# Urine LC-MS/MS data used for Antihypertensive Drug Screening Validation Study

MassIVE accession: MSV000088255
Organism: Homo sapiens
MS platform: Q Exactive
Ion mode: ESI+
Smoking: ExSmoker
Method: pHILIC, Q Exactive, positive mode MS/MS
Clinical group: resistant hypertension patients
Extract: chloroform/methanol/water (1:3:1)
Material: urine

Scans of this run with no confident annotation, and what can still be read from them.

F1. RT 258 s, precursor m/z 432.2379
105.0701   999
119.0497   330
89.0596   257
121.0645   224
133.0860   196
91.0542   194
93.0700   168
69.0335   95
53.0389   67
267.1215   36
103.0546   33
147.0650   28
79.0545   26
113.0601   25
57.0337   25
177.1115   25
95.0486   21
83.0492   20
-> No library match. No confident formula. Small ions: 133.0860 C6H13O3+, 121.0645 C8H9O+, 105.0701 C8H9+, 93.0700 C7H9+, 91.0542 C7H7+, 89.0596 C4H9O2+, 69.0335 C4H5O+, 53.0389 C4H5+. Often a marker: 133.0860 (polyethylene glycol unit), 91.0542 (benzyl or tropylium), 89.0596 (polyethylene glycol unit); isomers are possible.

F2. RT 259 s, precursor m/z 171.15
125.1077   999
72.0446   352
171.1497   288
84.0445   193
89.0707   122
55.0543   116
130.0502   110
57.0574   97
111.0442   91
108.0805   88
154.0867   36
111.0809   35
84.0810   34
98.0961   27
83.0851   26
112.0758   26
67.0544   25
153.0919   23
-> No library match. No confident formula. Small ions: 125.1077 C7H13N2+, 89.0707 C3H9N2O+, 84.0445 C4H6NO+, 72.0446 C3H6NO+, 55.0543 C4H7+. Often a marker: 84.0445 (glutamate or glutamine fragment); isomers are possible.

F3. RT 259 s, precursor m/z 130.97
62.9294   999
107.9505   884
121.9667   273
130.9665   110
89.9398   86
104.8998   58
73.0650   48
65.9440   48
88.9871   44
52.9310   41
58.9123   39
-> Likely inorganic or metal-containing ion. Confidence 0.80.

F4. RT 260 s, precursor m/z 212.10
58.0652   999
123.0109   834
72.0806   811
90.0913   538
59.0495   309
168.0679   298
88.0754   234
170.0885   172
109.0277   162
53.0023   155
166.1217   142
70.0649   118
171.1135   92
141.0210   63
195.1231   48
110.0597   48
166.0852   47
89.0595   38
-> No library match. No confident formula. Small ions: 90.0913 C4H12NO+, 88.0754 C4H10NO+, 72.0806 C4H10N+, 70.0649 C4H8N+, 59.0495 C3H7O+, 58.0652 C3H8N+.

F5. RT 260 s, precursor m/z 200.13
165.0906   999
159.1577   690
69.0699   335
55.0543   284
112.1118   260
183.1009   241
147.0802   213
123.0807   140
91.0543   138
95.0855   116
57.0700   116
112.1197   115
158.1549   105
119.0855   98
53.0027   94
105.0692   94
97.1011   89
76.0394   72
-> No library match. No confident formula. Small ions: 123.0807 C8H11O+, 97.1011 C7H13+, 95.0855 C7H11+, 76.0394 C2H6NO2+, 69.0699 C5H9+, 57.0700 C4H9+, 55.0543 C4H7+.

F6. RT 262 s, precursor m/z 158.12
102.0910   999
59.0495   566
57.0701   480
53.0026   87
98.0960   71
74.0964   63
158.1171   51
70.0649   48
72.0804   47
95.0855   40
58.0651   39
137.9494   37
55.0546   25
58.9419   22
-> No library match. No confident formula.

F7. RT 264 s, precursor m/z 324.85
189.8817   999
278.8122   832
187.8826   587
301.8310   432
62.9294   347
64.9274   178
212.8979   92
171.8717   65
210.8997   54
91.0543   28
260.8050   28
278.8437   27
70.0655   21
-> Likely inorganic or metal-containing ion. Confidence 0.80.

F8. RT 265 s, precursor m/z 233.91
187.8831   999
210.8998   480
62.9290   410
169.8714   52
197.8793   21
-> Likely inorganic or metal-containing ion. Confidence 0.80.

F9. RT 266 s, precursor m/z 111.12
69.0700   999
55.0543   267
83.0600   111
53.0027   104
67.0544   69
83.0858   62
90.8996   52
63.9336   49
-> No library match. No confident formula.

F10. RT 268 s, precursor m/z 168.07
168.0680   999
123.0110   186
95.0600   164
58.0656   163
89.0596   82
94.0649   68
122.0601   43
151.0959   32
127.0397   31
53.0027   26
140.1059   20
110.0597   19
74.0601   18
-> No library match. No confident formula. Small ions: 95.0600 C5H7N2+, 94.0649 C6H8N+, 89.0596 C4H9O2+, 74.0601 C3H8NO+, 58.0656 C3H8N+. Often a marker: 89.0596 (polyethylene glycol unit); isomers are possible.

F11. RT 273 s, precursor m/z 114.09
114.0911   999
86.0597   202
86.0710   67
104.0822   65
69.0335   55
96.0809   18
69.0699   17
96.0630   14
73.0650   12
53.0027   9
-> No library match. No confident formula. Small ions: 96.0809 C6H10N+, 86.0710 C3H8N3+, 86.0597 C4H8NO+, 73.0650 C4H9O+, 69.0699 C5H9+, 69.0335 C4H5O+.

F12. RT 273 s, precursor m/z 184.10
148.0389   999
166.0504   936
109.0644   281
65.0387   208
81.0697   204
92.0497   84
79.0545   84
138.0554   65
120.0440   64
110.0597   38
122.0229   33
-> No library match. No confident formula.

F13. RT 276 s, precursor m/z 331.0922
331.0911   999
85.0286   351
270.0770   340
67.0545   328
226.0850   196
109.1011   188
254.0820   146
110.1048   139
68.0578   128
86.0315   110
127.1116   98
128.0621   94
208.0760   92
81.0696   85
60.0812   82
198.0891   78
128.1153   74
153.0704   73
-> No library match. No confident formula. Small ions: 153.0704 C12H9+, 127.1116 C8H15O+, 109.1011 C8H13+, 85.0286 C4H5O2+, 81.0696 C6H9+, 67.0545 C5H7+, 60.0812 C3H10N+. Often a marker: 85.0286 (the acylcarnitine marker); isomers are possible.

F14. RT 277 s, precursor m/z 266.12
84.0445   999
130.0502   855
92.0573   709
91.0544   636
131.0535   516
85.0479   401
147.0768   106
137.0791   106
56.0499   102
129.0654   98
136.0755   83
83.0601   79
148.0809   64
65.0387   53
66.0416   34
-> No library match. No confident formula. Small ions: 136.0755 C8H10NO+, 129.0654 C5H9N2O2+, 91.0544 C7H7+, 84.0445 C4H6NO+, 65.0387 C5H5+, 56.0499 C3H6N+. Often a marker: 91.0544 (benzyl or tropylium), 84.0445 (glutamate or glutamine fragment); isomers are possible.

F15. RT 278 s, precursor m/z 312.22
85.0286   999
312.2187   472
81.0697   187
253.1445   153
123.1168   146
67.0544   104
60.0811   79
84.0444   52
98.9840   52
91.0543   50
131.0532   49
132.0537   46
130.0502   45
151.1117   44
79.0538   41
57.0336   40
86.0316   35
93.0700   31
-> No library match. No confident formula. Small ions: 123.1168 C9H15+, 91.0543 C7H7+, 85.0286 C4H5O2+, 84.0444 C4H6NO+, 81.0697 C6H9+, 67.0544 C5H7+, 60.0811 C3H10N+. Often a marker: 85.0286 (the acylcarnitine marker); isomers are possible.
